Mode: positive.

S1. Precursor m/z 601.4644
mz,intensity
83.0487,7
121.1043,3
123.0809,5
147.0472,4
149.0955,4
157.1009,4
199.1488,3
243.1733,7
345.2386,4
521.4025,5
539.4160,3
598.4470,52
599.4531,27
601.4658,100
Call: Fragments with one fitting formula: 157.1009 C12H13+, 123.0809 C8H11O+. Retention 686 s.

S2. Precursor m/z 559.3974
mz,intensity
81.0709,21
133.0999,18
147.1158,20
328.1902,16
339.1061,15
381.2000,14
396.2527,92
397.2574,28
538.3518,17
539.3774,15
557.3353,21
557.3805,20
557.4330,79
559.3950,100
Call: Tentative composition C32H56NaO6+. A better scan would help confirm this. Retention 690 s.

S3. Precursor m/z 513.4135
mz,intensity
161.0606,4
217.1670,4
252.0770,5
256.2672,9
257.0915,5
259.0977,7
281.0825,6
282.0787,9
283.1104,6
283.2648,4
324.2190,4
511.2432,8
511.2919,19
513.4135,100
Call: Unknown. Retention 691 s.

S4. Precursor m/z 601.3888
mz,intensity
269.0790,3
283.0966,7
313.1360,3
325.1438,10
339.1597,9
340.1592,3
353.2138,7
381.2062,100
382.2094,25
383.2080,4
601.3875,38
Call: Tentative composition C39H53O5+. Estimated probability 0.53. Retention 694 s.
Assigned peaks: 283.0966 C17H15O4+; 325.1438 C20H21O4+; 339.1597 C21H23O4+; 381.2062 C24H29O4+; 601.3875 C39H53O5+ precursor

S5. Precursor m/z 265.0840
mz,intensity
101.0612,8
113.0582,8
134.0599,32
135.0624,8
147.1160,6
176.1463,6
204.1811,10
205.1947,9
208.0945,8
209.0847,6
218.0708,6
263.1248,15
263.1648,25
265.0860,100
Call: Not annotated. Retention 699 s.

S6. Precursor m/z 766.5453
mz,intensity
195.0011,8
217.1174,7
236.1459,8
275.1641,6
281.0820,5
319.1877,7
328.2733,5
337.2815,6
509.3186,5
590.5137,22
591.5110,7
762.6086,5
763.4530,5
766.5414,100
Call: Tentative composition C41H77NNaO10+. Another ion of the same compound would help confirm this. Estimated probability 0.88. Retention 700 s.
Assigned peaks: 275.1641 C17H23O3+; 281.0820 C17H13O4+; 319.1877 C17H28NaO4+; 766.5414 C41H77NNaO10+ precursor

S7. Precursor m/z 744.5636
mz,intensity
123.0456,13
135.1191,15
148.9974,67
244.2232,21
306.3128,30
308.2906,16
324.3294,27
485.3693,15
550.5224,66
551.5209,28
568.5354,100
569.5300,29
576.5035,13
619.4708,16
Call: Composition C41H78NO10+; not identified further. A better scan would help confirm this. Retention 701 s.

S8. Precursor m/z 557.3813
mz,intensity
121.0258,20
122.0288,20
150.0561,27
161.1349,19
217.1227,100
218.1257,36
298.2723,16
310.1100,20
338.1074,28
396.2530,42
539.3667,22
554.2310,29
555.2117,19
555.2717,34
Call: Not annotated. Retention 701 s.

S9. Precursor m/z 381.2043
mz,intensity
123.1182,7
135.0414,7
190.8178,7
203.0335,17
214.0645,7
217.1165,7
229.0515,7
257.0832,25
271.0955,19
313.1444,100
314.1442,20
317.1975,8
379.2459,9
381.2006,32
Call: Tentative composition C22H30NaO4+. Retention 703 s.

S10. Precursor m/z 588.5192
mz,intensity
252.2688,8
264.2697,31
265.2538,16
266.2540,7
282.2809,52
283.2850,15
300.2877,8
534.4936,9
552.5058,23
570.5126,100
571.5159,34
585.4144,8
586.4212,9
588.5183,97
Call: Tentative composition C34H70NO6+. A better scan would help confirm this. Retention 705 s.

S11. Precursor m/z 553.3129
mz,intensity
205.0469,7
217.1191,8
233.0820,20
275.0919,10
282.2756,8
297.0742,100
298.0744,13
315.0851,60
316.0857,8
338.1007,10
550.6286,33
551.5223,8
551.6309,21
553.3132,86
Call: Tentative composition C31H46NaO7+. Estimated probability 0.63. Retention 705 s.
Assigned peaks: 205.0469 C9H10NaO4+; 217.1191 C12H18NaO2+; 275.0919 C15H15O5+; 553.3132 C31H46NaO7+ precursor

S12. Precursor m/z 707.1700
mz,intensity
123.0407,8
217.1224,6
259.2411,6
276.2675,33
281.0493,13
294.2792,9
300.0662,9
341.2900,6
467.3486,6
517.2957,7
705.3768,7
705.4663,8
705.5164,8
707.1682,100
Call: Not annotated. Retention 709 s.

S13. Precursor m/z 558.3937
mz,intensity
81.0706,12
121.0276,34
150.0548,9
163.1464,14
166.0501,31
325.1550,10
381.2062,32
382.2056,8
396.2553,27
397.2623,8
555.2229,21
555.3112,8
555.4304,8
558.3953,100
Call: Fragments with one fitting formula: 81.0706 C6H9+. Retention 709 s.

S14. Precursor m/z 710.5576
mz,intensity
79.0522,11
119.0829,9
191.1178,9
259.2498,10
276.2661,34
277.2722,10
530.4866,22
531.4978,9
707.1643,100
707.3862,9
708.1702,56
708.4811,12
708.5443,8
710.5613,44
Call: Tentative composition C41H76NO8+. Some main peaks are unassigned, so the spectrum may be mixed. Retention 710 s.

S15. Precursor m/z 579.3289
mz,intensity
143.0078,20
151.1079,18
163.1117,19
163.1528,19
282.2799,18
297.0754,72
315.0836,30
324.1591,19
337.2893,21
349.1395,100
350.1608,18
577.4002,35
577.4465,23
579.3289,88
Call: Fragments with one fitting formula: 163.1117 C11H15O+, 151.1079 C5H15N2O3+. Retention 711 s.

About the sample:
Organism or sample type: Citrus sinensis
Instrument: maXis 4G
Preparation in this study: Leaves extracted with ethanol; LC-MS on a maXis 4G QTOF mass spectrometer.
Method: maXis 4G LC-MS
Material: leaf
Extract: ethanol
Dataset: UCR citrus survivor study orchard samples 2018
